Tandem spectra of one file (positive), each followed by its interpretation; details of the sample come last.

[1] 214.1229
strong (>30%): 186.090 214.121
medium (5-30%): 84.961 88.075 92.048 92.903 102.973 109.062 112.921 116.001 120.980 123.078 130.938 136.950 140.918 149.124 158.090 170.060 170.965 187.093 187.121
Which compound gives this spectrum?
Composition C14H16NO+; not identified further. This scan alone may not settle the call. Retention time: 2.9 min.

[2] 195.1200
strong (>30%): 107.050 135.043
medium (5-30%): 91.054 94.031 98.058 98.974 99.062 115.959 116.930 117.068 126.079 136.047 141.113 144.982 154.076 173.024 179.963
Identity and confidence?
Ion formula probably C11H16NO2+. The selected precursor is its M+1 isotope peak. Confidence 0.59. Retention time: 3.1 min.

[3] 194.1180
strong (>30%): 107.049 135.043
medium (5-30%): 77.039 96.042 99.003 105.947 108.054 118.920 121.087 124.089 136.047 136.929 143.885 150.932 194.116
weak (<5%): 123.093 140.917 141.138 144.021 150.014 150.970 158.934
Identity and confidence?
Ion formula probably C11H16NO2+. This scan alone may not settle the call. Retention time: 3.4 min.

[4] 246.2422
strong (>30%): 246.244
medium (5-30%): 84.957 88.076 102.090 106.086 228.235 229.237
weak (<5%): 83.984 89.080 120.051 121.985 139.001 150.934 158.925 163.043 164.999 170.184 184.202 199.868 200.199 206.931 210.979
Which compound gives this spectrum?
Ion formula probably C14H32NO2+. Retention time: 3.5 min.

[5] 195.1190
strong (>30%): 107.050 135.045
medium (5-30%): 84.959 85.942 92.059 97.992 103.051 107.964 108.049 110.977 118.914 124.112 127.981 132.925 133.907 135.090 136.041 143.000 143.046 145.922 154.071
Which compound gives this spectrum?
Formula: undetermined. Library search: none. Retention time: 3.7 min.

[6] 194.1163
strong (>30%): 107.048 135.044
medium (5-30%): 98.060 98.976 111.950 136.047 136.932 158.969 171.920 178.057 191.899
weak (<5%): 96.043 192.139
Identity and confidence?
Ion formula probably C11H16NO2+. This scan alone may not settle the call. Confidence 0.79. Retention time: 3.9 min.
Assigned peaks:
- 98.060 C5H8NO+ loss of C6H8O
- 135.044 C8H7O2+ loss of C3H9N

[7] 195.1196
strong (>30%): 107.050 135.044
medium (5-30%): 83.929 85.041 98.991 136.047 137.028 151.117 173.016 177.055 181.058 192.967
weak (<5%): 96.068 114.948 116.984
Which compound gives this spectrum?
Ion formula probably C11H16NO2+. The selected precursor is its M+1 isotope peak. Confidence 0.79. Retention time: 4.0 min.

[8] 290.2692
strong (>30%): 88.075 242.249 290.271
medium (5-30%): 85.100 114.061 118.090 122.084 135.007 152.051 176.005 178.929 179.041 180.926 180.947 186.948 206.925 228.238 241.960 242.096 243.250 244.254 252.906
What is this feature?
Ion formula probably C16H36NO3+. Retention time: 4.3 min.

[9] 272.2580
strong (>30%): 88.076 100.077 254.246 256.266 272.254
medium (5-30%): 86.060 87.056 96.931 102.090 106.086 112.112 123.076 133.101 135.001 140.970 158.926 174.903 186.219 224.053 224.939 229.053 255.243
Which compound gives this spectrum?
Ion formula probably C16H34NO2+. Retention time: 4.3 min.

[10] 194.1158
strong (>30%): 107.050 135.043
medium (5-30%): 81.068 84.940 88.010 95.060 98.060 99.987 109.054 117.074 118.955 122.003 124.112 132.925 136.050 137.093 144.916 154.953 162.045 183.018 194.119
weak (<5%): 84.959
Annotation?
Mass differences fit C3H9N to 135.043. Fragments with one fitting formula: 124.112 C8H14N+. Formula: undetermined. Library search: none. Retention time: 4.5 min.

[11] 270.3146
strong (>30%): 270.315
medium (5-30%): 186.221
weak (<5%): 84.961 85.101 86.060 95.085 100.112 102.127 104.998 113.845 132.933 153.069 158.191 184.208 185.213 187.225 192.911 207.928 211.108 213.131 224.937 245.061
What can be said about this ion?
Composition C18H40N+; not identified further. Likely class: Organonitrogen compounds. This scan alone may not settle the call. Confidence 0.90. Retention time: 5.2 min.
Assigned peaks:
- 85.101 C6H13+
- 102.127 C6H16N+
- 186.221 C12H28N+ loss of C6H12
- 270.315 C18H40N+ precursor

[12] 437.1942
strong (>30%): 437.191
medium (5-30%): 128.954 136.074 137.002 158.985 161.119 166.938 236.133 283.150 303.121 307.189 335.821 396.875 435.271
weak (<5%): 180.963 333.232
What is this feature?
Ion formula probably C24H30NaO6+. This scan alone may not settle the call. Retention time: 5.3 min.

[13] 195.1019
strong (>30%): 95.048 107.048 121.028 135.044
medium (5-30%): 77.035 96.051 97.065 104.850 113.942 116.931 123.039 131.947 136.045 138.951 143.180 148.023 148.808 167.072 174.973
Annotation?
Ion formula probably C11H15O3+. This scan alone may not settle the call. Confidence 0.76. Retention time: 5.3 min.
Assigned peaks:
- 95.048 C6H7O+
- 97.065 C6H9O+ loss of C5H6O2
- 107.048 C7H7O+ loss of C4H8O2
- 121.028 C7H5O2+ loss of C4H10O
- 135.044 C8H7O2+ loss of C3H8O

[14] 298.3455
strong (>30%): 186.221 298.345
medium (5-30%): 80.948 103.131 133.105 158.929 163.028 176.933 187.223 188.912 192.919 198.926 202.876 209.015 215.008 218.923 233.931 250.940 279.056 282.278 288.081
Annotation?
Ion formula probably C20H44N+. This scan alone may not settle the call. Retention time: 5.7 min.

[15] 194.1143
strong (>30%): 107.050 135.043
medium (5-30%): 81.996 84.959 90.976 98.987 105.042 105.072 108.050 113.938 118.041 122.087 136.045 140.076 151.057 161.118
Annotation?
Fragments with one fitting formula: 161.118 C8H17O3+. Formula: undetermined. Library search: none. Retention time: 5.7 min.

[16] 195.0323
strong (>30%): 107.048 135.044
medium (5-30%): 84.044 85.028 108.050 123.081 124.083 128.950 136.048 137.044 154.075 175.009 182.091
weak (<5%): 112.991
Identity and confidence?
Fragments with one fitting formula: 85.028 C4H5O2+. Formula: undetermined. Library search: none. Retention time: 5.9 min.

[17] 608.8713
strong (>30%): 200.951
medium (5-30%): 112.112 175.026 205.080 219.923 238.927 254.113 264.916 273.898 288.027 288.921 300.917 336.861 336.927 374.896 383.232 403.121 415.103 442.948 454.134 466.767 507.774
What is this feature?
Reads as inorganic or metal-containing ion. Confidence 0.65. Retention time: 6.0 min.

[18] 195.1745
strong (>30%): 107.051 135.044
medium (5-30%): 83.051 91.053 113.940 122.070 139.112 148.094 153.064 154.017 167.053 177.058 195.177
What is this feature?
Composition C13H23O+; not identified further. This scan alone may not settle the call. Much of the strong signal is not assigned to this ion. Retention time: 6.1 min.

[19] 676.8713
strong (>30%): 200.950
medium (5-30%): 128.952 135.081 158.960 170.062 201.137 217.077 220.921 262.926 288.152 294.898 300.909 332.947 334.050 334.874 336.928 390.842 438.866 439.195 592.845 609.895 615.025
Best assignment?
Reads as inorganic or metal-containing ion. Confidence 0.65. Retention time: 6.1 min.

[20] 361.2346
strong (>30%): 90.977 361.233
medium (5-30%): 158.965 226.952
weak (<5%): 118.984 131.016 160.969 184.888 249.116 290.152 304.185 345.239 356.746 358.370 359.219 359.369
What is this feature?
Ion formula probably C20H34NaO4+. This scan alone may not settle the call. Retention time: 6.3 min.

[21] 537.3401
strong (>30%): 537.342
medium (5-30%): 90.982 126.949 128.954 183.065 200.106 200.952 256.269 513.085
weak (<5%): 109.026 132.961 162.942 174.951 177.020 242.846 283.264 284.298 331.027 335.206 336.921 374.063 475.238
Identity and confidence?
Ion formula probably C28H50NaO8+. This scan alone may not settle the call. Retention time: 6.4 min.

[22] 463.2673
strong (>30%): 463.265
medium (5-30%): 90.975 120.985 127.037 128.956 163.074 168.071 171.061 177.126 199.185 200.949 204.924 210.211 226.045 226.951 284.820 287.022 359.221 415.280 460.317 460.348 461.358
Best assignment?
Ion formula probably C24H40NaO7+. Retention time: 6.4 min.

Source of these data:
Acquired on: maXis
This injection: run type: blank; method: polar C18 reverse phase, positive ESI, maXis Q-ToF
Dataset: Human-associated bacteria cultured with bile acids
